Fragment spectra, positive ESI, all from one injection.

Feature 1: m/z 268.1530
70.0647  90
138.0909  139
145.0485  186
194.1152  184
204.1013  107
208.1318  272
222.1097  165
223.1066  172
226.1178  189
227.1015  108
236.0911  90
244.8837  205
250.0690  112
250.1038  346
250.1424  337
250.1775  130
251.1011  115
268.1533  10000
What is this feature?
Tentative composition C14H22NO4+. A better scan would help confirm this. Confidence 0.88. tR 1.9 min.
Peak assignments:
  268.1533: C14H22NO4+ precursor
  250.1424: C14H20NO3+ (H2O lost)
  226.1178: C12H18O4+•
  208.1318: C12H18NO2+ (C2H4O2 lost)
  204.1013: C12H14NO2+ (C2H8O2 lost)
  145.0485: C6H9O4+
  138.0909: C8H12NO+
  70.0647: C4H8N+

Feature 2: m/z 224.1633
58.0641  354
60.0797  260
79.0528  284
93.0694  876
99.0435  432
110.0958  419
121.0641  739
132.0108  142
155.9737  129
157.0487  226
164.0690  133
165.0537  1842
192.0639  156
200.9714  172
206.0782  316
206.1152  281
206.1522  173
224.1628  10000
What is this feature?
Tentative composition C13H22NO2+. A better scan would help confirm this. Confidence 0.86. tR 1.9 min.
Peak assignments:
  224.1628: C13H22NO2+ precursor
  206.1522: C13H20NO+ (H2O lost)
  121.0641: C8H9O+
  110.0958: C7H12N+
  99.0435: C5H7O2+
  93.0694: C7H9+
  79.0528: C6H7+
  60.0797: C3H10N+
  58.0641: C3H8N+

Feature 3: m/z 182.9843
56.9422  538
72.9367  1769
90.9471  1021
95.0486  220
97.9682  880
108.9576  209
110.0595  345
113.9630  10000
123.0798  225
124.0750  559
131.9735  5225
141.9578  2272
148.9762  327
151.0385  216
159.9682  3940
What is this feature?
Reads as inorganic or metal-containing ion. Confidence 0.80. tR 2.0 min.

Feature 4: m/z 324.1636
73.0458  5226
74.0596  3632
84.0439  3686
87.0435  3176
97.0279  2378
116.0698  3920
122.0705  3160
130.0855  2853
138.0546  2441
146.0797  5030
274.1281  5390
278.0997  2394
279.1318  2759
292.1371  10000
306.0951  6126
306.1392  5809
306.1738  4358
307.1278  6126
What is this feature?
C13H26NO8+; most likely C13H25NO8 as [M+H]+. No structure assigned. A better scan would help confirm this. Confidence 0.92. tR 2.0 min.
Peak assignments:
  292.1371: C12H22NO7+ (CH4O lost)
  146.0797: C6H12NO3+
  138.0546: C7H8NO2+
  130.0855: C6H12NO2+
  116.0698: C5H10NO2+
  97.0279: C5H5O2+
  87.0435: C4H7O2+
  84.0439: C4H6NO+
  74.0596: C3H8NO+

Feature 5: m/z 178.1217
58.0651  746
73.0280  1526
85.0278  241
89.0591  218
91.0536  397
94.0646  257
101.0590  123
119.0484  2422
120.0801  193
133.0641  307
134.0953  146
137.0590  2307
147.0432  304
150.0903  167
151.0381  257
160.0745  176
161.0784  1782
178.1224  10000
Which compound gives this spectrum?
Tentative composition C11H16NO+. tR 2.0 min.

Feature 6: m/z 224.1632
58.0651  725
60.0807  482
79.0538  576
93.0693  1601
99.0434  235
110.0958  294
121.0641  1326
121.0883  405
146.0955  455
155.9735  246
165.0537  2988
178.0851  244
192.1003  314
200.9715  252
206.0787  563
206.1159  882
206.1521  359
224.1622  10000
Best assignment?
Tentative composition C13H22NO2+. A better scan would help confirm this. Confidence 0.86. tR 2.0 min.
Peak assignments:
  224.1622: C13H22NO2+ precursor
  206.1521: C13H20NO+ (H2O lost)
  146.0955: C10H12N+ (C3H10O2 lost)
  121.0883: C8H11N+•
  121.0641: C8H9O+
  110.0958: C7H12N+
  99.0434: C5H7O2+
  93.0693: C7H9+
  79.0538: C6H7+
  60.0807: C3H10N+
  58.0651: C3H8N+

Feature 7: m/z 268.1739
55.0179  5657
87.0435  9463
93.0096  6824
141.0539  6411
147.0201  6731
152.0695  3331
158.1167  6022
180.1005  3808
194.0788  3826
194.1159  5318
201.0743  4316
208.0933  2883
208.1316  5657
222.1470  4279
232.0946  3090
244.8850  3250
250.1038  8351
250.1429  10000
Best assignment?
Tentative composition C11H26NO6+. The call may need more than this one scan. tR 2.0 min.

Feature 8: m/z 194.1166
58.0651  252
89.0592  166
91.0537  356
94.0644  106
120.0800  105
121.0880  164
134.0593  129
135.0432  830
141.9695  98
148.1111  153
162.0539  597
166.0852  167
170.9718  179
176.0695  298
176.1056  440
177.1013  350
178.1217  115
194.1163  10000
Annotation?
C11H16NO2+; most likely C11H15NO2 as [M+H]+. No structure assigned. Confidence 0.81. tR 2.1 min.
Peak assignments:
  194.1163: C11H16NO2+ precursor
  176.1056: C11H14NO+ (H2O lost)
  166.0852: C9H12NO2+ (C2H4 lost)
  148.1111: C10H14N+ (CH2O2 lost)
  135.0432: C8H7O2+ (C3H9N lost)
  134.0593: C8H8NO+ (C3H8O lost)
  121.0880: C8H11N+•
  120.0800: C8H10N+ (C3H6O2 lost)
  94.0644: C6H8N+
  91.0537: C7H7+
  58.0651: C3H8N+

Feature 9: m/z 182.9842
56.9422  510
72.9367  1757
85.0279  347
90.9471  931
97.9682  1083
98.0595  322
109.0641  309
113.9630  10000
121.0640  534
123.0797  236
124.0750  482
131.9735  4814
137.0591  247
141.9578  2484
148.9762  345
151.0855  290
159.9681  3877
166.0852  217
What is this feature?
Reads as inorganic or metal-containing ion. Confidence 0.80. tR 2.1 min.

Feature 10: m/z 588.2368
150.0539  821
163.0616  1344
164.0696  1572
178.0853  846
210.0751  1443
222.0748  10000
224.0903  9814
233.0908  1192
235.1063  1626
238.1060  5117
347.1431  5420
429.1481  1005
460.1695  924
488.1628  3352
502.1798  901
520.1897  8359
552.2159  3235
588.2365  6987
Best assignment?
Formula candidates: C25H38N3O13+ (score 0.29, explains 100%). Mass differences fit 2 H2O to 552.2159. tR 2.1 min.

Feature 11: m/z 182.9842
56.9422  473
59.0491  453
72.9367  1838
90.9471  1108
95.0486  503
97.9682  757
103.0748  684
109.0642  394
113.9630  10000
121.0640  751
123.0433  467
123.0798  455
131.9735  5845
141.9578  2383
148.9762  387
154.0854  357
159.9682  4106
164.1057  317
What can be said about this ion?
Reads as inorganic or metal-containing ion. Confidence 0.80. tR 2.2 min.

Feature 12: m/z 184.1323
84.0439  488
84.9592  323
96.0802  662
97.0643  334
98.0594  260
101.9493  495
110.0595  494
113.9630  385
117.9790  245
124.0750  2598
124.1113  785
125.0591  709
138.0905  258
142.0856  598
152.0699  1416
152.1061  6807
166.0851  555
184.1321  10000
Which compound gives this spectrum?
C10H18NO2+; most likely C10H17NO2 as [M+H]+. No structure assigned. Confidence 0.84. tR 2.2 min.
Peak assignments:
  184.1321: C10H18NO2+ precursor
  152.1061: C9H14NO+ (CH4O lost)
  142.0856: C7H12NO2+ (C3H6 lost)
  125.0591: C7H9O2+ (C3H9N lost)
  124.1113: C8H14N+ (C2H4O2 lost)
  124.0750: C7H10NO+ (C3H8O lost)
  110.0595: C6H8NO+ (C4H10O lost)
  97.0643: C6H9O+ (C4H9NO lost)
  96.0802: C6H10N+ (C4H8O2 lost)
  84.0439: C4H6NO+

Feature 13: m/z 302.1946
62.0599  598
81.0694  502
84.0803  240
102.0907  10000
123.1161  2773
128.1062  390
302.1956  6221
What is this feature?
Tentatively CC1(C)CC(OC(=O)CCC(=O)O)CC(C)(C)N1CCO (C15H27NO5, [M+H]+). Confidence 0.66. tR 2.2 min.
Candidates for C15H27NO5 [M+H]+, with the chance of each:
  CC1(C)CC(OC(=O)CCC(=O)O)CC(C)(C)N1CCO 66%
  CC1(C)CC(O)CC(C)(C)N1CCOC(=O)CCC(=O)O 5%
  CCON1C(C)(C)CC(OC(=O)CCC(=O)O)CC1(C)C 4%
  CC(O)N1C(C)(C)CC(OC(=O)CCC(=O)O)CC1(C)C 3%
  none of these 22%
Peak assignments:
  302.1956: C15H28NO5+ precursor
  123.1161: C9H15+
  102.0907: C5H12NO+
  81.0694: C6H9+
  62.0599: C2H8NO+

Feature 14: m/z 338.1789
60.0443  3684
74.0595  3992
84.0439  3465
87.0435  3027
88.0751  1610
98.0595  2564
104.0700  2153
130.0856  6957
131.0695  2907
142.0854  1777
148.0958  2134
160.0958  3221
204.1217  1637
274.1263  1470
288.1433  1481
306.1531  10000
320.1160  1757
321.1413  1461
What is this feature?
C14H28NO8+; most likely C14H27NO8 as [M+H]+. No structure assigned. Confidence 0.80. tR 2.3 min.
Peak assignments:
  306.1531: C13H24NO7+ (CH4O lost)
  288.1433: C13H22NO6+ (CH6O2 lost)
  274.1263: C12H20NO6+ (C2H8O2 lost)
  204.1217: C9H18NO4+
  160.0958: C7H14NO3+
  148.0958: C6H14NO3+
  142.0854: C7H12NO2+
  131.0695: C6H11O3+
  130.0856: C6H12NO2+
  104.0700: C4H10NO2+
  98.0595: C5H8NO+
  88.0751: C4H10NO+
  87.0435: C4H7O2+
  84.0439: C4H6NO+
  74.0595: C3H8NO+
  60.0443: C2H6NO+

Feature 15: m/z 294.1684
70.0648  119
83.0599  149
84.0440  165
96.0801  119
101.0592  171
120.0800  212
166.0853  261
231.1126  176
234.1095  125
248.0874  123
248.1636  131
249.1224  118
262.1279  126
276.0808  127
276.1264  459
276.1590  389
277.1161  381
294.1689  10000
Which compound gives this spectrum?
The ion is C16H24NO4+. A better scan would help confirm this. Confidence 0.92. tR 2.5 min.
Peak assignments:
  294.1689: C16H24NO4+ precursor
  248.1636: C15H22NO2+ (CH2O2 lost)
  166.0853: C9H12NO2+
  120.0800: C8H10N+
  101.0592: C5H9O2+
  96.0801: C6H10N+
  84.0440: C4H6NO+
  70.0648: C4H8N+

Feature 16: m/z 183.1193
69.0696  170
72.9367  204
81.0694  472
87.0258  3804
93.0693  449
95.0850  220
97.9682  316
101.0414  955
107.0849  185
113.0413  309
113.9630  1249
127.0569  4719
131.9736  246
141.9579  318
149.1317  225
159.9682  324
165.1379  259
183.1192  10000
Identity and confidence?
Tentative composition C11H19S+. Confidence 0.76. tR 2.5 min.
Peak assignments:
  183.1192: C11H19S+ precursor
  149.1317: C11H17+ (H2S lost)
  127.0569: C7H11S+ (C4H8 lost)
  113.0413: C6H9S+ (C5H10 lost)
  101.0414: C5H9S+ (C6H10 lost)
  95.0850: C7H11+ (C4H8S lost)
  93.0693: C7H9+ (C4H10S lost)
  87.0258: C4H7S+ (C7H12 lost)
  81.0694: C6H9+

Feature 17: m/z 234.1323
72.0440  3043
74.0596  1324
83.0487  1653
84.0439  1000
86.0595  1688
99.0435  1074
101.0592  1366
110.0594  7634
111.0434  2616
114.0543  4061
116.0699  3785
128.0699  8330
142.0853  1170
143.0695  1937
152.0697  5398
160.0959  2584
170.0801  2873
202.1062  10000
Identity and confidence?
[M+H]+ of C10H19NO5; a weak lead is N-(4-hydroxy-5,6-dimethoxy-2-methyloxan-3-yl)acetamide, COC1OC(C)C(NC(C)=O)C(O)C1OC or something close to it. Confidence 0.51. tR 2.6 min.
Peak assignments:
  202.1062: C9H16NO4+ (CH4O lost)
  170.0801: C8H12NO3+ (C2H8O2 lost)
  160.0959: C7H14NO3+ (C3H6O2 lost)
  152.0697: C8H10NO2+ (C2H10O3 lost)
  143.0695: C7H11O3+ (C3H9NO2 lost)
  142.0853: C7H12NO2+ (C3H8O3 lost)
  128.0699: C6H10NO2+
  116.0699: C5H10NO2+
  114.0543: C5H8NO2+
  111.0434: C6H7O2+
  110.0594: C6H8NO+
  101.0592: C5H9O2+
  99.0435: C5H7O2+
  86.0595: C4H8NO+
  84.0439: C4H6NO+
  83.0487: C5H7O+
  74.0596: C3H8NO+
  72.0440: C3H6NO+

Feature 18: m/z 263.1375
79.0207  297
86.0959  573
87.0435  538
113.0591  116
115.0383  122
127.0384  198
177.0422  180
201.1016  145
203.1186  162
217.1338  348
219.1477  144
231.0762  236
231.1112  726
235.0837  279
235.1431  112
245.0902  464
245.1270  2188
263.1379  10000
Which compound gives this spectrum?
C14H19N2O3+; most likely C14H18N2O3 as [M+H]+. No structure assigned. Confidence 0.77. tR 2.6 min.
Peak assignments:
  263.1379: C14H19N2O3+ precursor
  245.1270: C14H17N2O2+ (H2O lost)
  235.1431: C13H19N2O2+ (CO lost)
  231.1112: C13H15N2O2+ (CH4O lost)
  219.1477: C13H19N2O+ (CO2 lost)
  201.1016: C12H13N2O+ (C2H6O2 lost)
  127.0384: C6H7O3+
  115.0383: C5H7O3+
  113.0591: C6H9O2+
  87.0435: C4H7O2+
  86.0959: C5H12N+

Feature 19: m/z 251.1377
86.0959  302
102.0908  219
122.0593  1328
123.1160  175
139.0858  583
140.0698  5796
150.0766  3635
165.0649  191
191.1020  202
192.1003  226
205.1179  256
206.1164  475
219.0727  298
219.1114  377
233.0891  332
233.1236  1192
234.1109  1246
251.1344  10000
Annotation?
Mass differences fit NH3 to 234.1109. Small ions: 140.0698 C7H10NO2+, 139.0858 C7H11N2O+, 122.0593 C7H8NO+, 86.0959 C5H12N+. tR 2.7 min.

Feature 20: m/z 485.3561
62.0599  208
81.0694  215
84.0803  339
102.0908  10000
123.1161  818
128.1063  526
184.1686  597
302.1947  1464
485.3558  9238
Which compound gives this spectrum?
Likely CC1(C)CC(OC(=O)CCC(=O)OC2CC(C)(C)N(CCO)C(C)(C)C2)CC(C)(C)N1CCO (C26H48N2O6, [M+H]+). Confidence 0.72. tR 2.7 min.
Candidates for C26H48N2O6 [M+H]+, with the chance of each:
  CC1(C)CC(OC(=O)CCC(=O)OC2CC(C)(C)N(CCO)C(C)(C)C2)CC(C)(C)N1CCO 72%
  CCON1C(C)(C)CC(OC(=O)CCC(=O)OC2CC(C)(C)N(OCC)C(C)(C)C2)CC1(C)C 4%
  none of these 24%
Peak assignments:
  485.3558: C26H49N2O6+ precursor
  302.1947: C15H28NO5+ from *OC(=O)CCC(=O)OC1CC(C)(C)N(CCO)C(C)(C)C1
  184.1686: C11H22NO+ from *C1CC(C)(C)N(CCO)C(C)(C)C1
  128.1063: C7H14NO+
  123.1161: C9H15+
  102.0908: C5H12NO+

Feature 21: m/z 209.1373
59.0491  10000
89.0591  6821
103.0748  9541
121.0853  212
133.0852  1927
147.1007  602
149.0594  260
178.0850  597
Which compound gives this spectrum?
Likely COCCOCCOCCOCCO (C9H20O5, [M+H]+). Confidence 0.82. tR 2.8 min.
Candidates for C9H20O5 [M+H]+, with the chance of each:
  COCCOCCOCCOCCO 82%
  none of these 18%
Peak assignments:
  147.1007: C7H15O3+ from *CCOCCOCCOC
  133.0852: C6H13O3+ (C3H8O2 lost)
  103.0748: C5H11O2+ from *CCOCCOC
  89.0591: C4H9O2+
  59.0491: C3H7O+

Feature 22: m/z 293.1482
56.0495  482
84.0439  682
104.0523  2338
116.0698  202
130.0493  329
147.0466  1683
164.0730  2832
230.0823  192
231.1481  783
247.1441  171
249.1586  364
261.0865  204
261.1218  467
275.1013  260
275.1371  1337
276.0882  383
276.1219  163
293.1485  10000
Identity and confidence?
Tentative composition C15H21N2O4+. tR 2.8 min.

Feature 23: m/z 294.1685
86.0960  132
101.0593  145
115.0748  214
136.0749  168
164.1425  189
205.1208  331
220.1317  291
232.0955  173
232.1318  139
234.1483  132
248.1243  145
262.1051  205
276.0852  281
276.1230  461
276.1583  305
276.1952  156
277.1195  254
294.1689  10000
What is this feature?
Tentative composition C16H24NO4+. Confidence 0.81. tR 2.9 min.
Peak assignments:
  294.1689: C16H24NO4+ precursor
  276.1583: C16H22NO3+ (H2O lost)
  234.1483: C14H20NO2+ (C2H4O2 lost)
  232.1318: C14H18NO2+ (C2H6O2 lost)
  232.0955: C13H14NO3+ (C3H10O lost)
  220.1317: C13H18NO2+ (C3H6O2 lost)
  205.1208: C13H17O2+ (C3H7NO2 lost)
  164.1425: C11H18N+
  136.0749: C8H10NO+
  115.0748: C6H11O2+
  101.0593: C5H9O2+
  86.0960: C5H12N+

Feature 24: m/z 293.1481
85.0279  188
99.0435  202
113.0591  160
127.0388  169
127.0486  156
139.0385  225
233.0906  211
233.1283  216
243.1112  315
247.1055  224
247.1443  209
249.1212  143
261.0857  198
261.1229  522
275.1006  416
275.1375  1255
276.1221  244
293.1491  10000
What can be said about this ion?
C15H21N2O4+; most likely C15H20N2O4 as [M+H]+. No structure assigned. A better scan would help confirm this. Confidence 0.77. tR 2.9 min.
Candidates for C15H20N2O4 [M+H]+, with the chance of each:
  Epiderstatin, CC1CC(C)C(O)=NC1=CC(=O)CC1CC(=O)N=C(O)C1 27%
  Bripiodionen, CC(C)C1OC(=C2C(=O)C(CC(N)=O)N=C2O)C=CC1C 21%
  CC1CC(C)C(O)=C(C(=N)CC2CC(=O)NC(=O)C2)C1=O 6%
  none of these 46%
Peak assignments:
  293.1491: C15H21N2O4+ precursor
  276.1221: C15H18NO4+ (NH3 lost)
  275.1375: C15H19N2O3+ (H2O lost)
  249.1212: C13H17N2O3+ (C2H4O lost)
  247.1055: C13H15N2O3+ (C2H6O lost)
  243.1112: C14H15N2O2+ (CH6O2 lost)
  233.0906: C12H13N2O3+ (C3H8O lost)
  139.0385: C7H7O3+
  127.0486: C5H7N2O2+
  127.0388: C6H7O3+
  113.0591: C6H9O2+
  99.0435: C5H7O2+
  85.0279: C4H5O2+

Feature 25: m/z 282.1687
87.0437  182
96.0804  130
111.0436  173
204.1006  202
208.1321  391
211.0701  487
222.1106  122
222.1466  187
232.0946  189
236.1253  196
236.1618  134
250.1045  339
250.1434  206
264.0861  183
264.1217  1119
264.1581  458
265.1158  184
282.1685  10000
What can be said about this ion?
C15H24NO4+; most likely C15H23NO4 as [M+H]+. No structure assigned. tR 2.9 min.

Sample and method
Source given for the study: environmental samples
Method: laboratory 30
Extract: PPL solid-phase extraction
Material: algae extract 15% in marine DOM
Data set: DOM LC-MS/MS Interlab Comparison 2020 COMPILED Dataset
